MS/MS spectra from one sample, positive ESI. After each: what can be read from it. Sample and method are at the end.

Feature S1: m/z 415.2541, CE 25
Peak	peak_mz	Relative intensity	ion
1	55.9880	42
2	76.0955	24
3	89.0599	999	C4H9O2+ from *CCOCCO
4	107.0855	55	C8H11+
5	113.9259	36
6	133.0860	751	C6H13O3+ from *CCOCCOCCO
7	134.0966	42
8	177.1121	123	C8H17O4+ from *CCOCCOCCOCCO
9	189.0430	75
10	203.0566	80
11	207.0536	130
12	221.0678	67
13	221.1167	68	C13H17O3+ (C5H22O7 lost)
14	226.9038	36
15	238.1048	53
16	239.0366	49
17	239.1091	50
18	239.1256	241
19	239.1630	57
20	247.0468	180
21	265.0563	59
22	330.1081	43
23	352.1068	47
24	368.9312	64
25	369.9309	94
ID: [M+H]+ of C18H38O10, probably Nonaethylene glycol, OCCOCCOCCOCCOCCOCCOCCOCCOCCO. Confidence 0.83.
Possible structures for C18H38O10 [M+H]+ (probability): Nonaethylene glycol, OCCOCCOCCOCCOCCOCCOCCOCCOCCO: 83%; OCCOCCOCCOCC(COCCO)COCCOCCOCCO: 4%; other: 13%

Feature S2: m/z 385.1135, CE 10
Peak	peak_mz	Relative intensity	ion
1	95.0494	122	C6H7O+
2	103.0392	25
3	133.0861	23
4	209.0811	999	C11H13O4+ (C6H8O6 lost)
5	385.1141	195	C17H21O10+ precursor
ID: Best ion formula, uncertain: C17H21O10+. This scan alone may not settle the call. Confidence 0.80.

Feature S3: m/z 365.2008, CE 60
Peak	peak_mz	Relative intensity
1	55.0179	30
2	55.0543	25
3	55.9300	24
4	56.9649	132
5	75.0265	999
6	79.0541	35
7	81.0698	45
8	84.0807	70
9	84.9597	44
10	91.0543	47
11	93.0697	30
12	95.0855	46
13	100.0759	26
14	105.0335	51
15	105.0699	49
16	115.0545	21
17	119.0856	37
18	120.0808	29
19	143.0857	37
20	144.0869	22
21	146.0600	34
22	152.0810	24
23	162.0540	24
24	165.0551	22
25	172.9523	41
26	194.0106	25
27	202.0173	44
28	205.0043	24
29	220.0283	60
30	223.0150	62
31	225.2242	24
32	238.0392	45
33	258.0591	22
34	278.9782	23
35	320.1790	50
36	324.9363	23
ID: By mass alone: 84.0807 C5H10N+. Formula candidates: C18H29N4O2S+ 0.17. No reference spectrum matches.

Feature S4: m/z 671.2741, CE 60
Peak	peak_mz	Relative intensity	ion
1	85.9483	57
2	93.0289	58
3	93.0408	57
4	95.0293	63
5	103.0900	30
6	108.1292	31
7	117.1481	31
8	128.1726	55
9	215.0991	55
10	224.8482	53
11	231.9251	57
12	245.7365	58
13	250.2632	48
14	253.2850	56
15	275.9800	60
16	316.8060	59
17	345.7427	51
18	359.9685	61
19	410.0103	55
20	426.8062	51
21	437.2356	999	C18H38NaO10+
22	495.2411	100	C20H40NaO12+ (C6H8O6 lost)
23	506.5507	58
24	554.6176	53
25	577.1221	58
26	621.0672	48
27	666.4379	57
ID: Best ion formula, uncertain: C26H48NaO18+. Another ion of the same compound would help confirm this. Confidence 0.72.

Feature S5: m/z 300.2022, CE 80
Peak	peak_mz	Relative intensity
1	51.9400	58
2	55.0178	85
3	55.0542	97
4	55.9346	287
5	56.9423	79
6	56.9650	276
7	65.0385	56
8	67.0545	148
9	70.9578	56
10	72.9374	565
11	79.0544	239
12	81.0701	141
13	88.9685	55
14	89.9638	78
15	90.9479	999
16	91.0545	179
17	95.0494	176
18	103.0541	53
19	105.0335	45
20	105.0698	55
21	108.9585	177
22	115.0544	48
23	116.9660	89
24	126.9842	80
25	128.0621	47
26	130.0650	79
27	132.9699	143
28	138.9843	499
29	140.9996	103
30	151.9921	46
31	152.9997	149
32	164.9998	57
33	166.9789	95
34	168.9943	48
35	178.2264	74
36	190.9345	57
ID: Best ion formula, uncertain: C12H30NO7+. This scan alone may not settle the call. Much of the strong signal is not assigned to this ion.

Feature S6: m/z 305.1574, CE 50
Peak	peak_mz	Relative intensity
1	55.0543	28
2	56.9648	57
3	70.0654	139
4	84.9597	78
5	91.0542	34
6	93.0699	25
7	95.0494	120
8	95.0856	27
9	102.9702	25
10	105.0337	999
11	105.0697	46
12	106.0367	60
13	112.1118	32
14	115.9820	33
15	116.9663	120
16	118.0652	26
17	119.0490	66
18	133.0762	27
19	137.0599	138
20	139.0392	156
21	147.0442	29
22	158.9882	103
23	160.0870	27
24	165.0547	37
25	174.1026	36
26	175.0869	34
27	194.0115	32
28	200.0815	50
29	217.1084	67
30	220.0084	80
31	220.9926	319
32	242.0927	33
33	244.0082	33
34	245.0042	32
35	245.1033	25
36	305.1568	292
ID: By mass alone: 137.0599 C8H9O2+, 119.0490 C8H7O+, 95.0494 C6H7O+, 70.0654 C4H8N+. No formula scored well. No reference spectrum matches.

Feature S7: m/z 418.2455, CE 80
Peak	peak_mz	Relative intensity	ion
1	55.0543	136	C4H7+
2	56.0495	130	C3H6N+
3	56.9650	262
4	67.0542	147	C5H7+
5	68.0495	69	C4H6N+
6	69.0699	66	C5H9+
7	70.0652	78	C4H8N+
8	72.0808	104	C4H10N+
9	79.0543	116	C6H7+
10	81.0699	91	C6H9+
11	82.0651	75	C5H8N+
12	83.0604	81	C4H7N2+
13	84.0807	65	C5H10N+
14	91.0544	229	C7H7+
15	93.0702	276	C7H9+
16	95.0491	137	C6H7O+
17	95.0856	104	C7H11+
18	97.0647	74	C6H9O+
19	98.0968	248	C6H12N+
20	103.0542	86	C8H7+
21	105.0446	64	C6H5N2+
22	105.0698	106	C8H9+
23	111.0553	87	C5H7N2O+
24	112.0506	75	C4H6N3O+
25	121.0651	393	C8H9O+
26	124.0502	58	C5H6N3O+
27	128.0620	85
28	132.0868	59
29	138.0664	999	C6H8N3O+
30	139.0755	306	C8H11O2+
31	149.0590	74
32	160.1129	59	C11H14N+
33	164.0820	87	C8H10N3O+
34	178.2245	88
35	266.0436	57
36	345.1504	58
ID: Likely formula C21H31N5O4 ([M+H]+, ion C21H32N5O4+). Confidence 0.74.
Possible structures for C21H31N5O4 [M+H]+ (probability): O=C1CC2(CCCC2)C(O)C(=O)N1CCCCN1CCN(c2ncc(O)cn2)CC1: 38%; other: 62%

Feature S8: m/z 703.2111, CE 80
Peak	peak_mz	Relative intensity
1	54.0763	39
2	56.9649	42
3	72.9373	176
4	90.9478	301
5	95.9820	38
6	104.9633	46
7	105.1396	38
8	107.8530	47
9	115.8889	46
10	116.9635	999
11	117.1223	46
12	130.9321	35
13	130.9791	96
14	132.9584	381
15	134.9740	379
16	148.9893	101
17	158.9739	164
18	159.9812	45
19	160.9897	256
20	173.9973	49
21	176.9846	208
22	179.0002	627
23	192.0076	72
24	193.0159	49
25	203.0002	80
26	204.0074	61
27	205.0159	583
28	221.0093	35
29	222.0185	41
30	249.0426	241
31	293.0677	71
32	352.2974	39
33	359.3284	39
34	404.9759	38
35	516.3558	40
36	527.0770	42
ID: Formula candidates: C25H46NaO17P2+ 0.16. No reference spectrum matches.

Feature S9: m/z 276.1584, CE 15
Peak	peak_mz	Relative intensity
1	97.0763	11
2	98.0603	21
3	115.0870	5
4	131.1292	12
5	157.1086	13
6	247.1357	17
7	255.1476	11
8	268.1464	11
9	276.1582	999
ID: Best ion formula, uncertain: C14H23NNaO3+. Another ion of the same compound would help confirm this.

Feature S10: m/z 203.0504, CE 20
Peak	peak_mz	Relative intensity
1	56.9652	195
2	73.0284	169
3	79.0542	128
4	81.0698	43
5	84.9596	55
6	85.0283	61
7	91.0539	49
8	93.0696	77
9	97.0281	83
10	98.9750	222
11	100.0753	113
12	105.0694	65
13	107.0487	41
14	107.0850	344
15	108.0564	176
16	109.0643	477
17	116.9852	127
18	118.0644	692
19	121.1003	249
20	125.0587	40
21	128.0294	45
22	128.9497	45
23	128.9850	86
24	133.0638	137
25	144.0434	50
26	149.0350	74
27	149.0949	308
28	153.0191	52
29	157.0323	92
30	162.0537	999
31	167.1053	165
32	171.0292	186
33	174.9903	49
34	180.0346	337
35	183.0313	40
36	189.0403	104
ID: By mass alone: 79.0542 C6H7+, 73.0284 C3H5O2+. No formula scored well. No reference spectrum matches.

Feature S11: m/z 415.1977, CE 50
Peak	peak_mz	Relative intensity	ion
1	57.0444	36
2	74.0709	74
3	84.0804	39
4	85.0279	26
5	112.0502	179	C4H6N3O+
6	114.0658	999	C4H8N3O+
7	115.0691	27
8	151.0385	38
9	186.0910	54	C12H12NO+
10	188.1068	52	C12H14NO+
11	198.0910	75	C13H12NO+
12	199.0640	52
13	200.1068	42	C13H14NO+
14	204.1016	81	C12H14NO2+
15	214.0860	61	C13H12NO2+
16	215.1177	101	C13H15N2O+
17	217.0745	58
18	226.0860	48	C14H12NO2+ (C7H15N3O3 lost)
19	228.1015	34
20	229.1094	37
21	230.1174	35
22	232.0966	120	C13H14NO3+ (C8H13N3O2 lost)
23	242.1173	84	C15H16NO2+ (C6H11N3O3 lost)
24	243.1252	160	C13H15N4O+ (C8H12O4 lost)
25	244.1330	637	C15H18NO2+ (C6H9N3O3 lost)
26	245.1368	79
27	255.1247	35
28	260.1279	100	C15H18NO3+ (C6H9N3O2 lost)
29	274.1073	246	C15H16NO4+ (C6H11N3O lost)
30	275.1110	30
31	282.1119	104	C15H14N4O2+•
32	283.1200	206	C15H15N4O2+ (C6H12O3 lost)
33	284.1243	31
34	295.1438	46	C18H19N2O2+ (C3H8N2O3 lost)
35	298.1436	70	C18H20NO3+ (C3H7N3O2 lost)
36	313.0943	43	C15H13N4O4+ (C6H14O lost)
ID: Likely formula C21H26N4O5 ([M+H]+, ion C21H27N4O5+). Confidence 0.81.

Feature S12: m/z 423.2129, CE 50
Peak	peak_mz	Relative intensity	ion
1	70.0651	89	C4H8N+
2	84.0807	31
3	85.0283	63	C4H5O2+
4	120.0808	29
5	128.0519	28
6	130.0650	49	C9H8N+
7	132.0808	387	C9H10N+
8	147.0915	41	C9H11N2+
9	149.1074	693	C9H13N2+
10	177.0554	27
11	193.0542	26
12	199.0643	31
13	199.8268	31
14	229.1707	35
15	234.2909	27
16	247.0957	46
17	247.1805	999	C15H23N2O+ (C6H8O6 lost)
18	324.1383	26
19	352.7491	28
20	417.8516	27
ID: Best ion formula, uncertain: C21H31N2O7+. Confidence 0.69.

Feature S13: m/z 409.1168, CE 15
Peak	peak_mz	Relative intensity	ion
1	302.0219	14
2	320.0324	39	C15H11ClNO5+ (C4H11NO lost)
3	348.0638	68	C17H15ClNO5+ (C2H7NO lost)
4	366.0744	57	C17H17ClNO6+ (C2H5N lost)
5	392.0900	14	C19H19ClNO6+ (NH3 lost)
6	409.1165	999	C19H22ClN2O6+ precursor
ID: Likely formula C19H21ClN2O6 ([M+H]+, ion C19H22ClN2O6+). Confidence 0.76.

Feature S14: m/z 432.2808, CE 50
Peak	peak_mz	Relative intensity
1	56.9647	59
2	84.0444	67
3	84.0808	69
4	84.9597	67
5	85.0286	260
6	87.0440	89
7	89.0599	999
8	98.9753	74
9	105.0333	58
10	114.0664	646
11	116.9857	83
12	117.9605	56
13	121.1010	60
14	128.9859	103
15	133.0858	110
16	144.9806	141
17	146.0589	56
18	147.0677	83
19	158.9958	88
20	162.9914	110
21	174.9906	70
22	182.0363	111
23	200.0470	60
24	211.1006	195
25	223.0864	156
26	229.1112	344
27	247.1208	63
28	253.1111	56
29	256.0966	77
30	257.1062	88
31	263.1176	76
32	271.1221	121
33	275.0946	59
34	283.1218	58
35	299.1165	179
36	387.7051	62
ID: Best ion formula, uncertain: C18H42NO10+. This scan alone may not settle the call.

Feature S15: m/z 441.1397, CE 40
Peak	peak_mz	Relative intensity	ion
1	70.0651	21
2	85.0285	29
3	137.0600	999	C8H9O2+
4	213.0799	26
5	215.0595	100
6	219.1025	21
7	241.0750	26
8	257.0699	20
9	265.1072	27
10	265.1418	82
11	275.0800	27
12	283.0859	20
ID: Best ion formula, uncertain: C20H25O11+. Another ion of the same compound would help confirm this. Confidence 0.89.

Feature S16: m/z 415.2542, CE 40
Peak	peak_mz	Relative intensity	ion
1	78.1053	38
2	87.0441	68	C4H7O2+
3	89.0599	999	C4H9O2+ from *CCOCCO
4	90.0142	36
5	105.0332	60	C7H5O+
6	119.8731	42
7	133.0858	205	C6H13O3+ from *CCOCCOCCO
8	134.0962	103
9	149.1217	42
10	163.0275	145
11	178.2263	147
12	189.0436	216
13	193.1587	67	C13H21O+
14	203.0568	93
15	206.0361	63
16	207.0538	166
17	221.0671	113
18	221.1165	67
19	238.1930	74
20	239.0348	61
21	239.1252	91
22	257.0474	68
23	274.3358	65
24	332.9515	57
25	335.6925	50
ID: [M+H]+ of C18H38O10, probably Nonaethylene glycol, OCCOCCOCCOCCOCCOCCOCCOCCOCCO. Confidence 0.83.
Possible structures for C18H38O10 [M+H]+ (probability): Nonaethylene glycol, OCCOCCOCCOCCOCCOCCOCCOCCOCCO: 83%; other: 17%

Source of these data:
Source given for the study: Homo sapiens
Title: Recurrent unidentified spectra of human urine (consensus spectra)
